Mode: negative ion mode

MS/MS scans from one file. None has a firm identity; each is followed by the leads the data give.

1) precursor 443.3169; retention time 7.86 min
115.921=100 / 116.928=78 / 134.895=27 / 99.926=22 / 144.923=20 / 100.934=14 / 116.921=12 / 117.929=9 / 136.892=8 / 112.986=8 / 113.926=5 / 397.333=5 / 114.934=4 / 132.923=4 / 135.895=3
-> Composition C28H43O4-; not identified further. Another ion of the same compound would help confirm this. Much of the strong signal is not assigned to this ion.

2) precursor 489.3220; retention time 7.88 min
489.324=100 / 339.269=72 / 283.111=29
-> Composition C29H45O6-; not identified further. This scan alone may not settle the call. Estimated probability 0.98.
Assigned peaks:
- 339.269 = C24H35O-
- 489.324 = C29H45O6- precursor

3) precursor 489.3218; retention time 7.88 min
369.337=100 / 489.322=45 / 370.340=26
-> Composition C29H45O6-; not identified further. This scan alone may not settle the call.
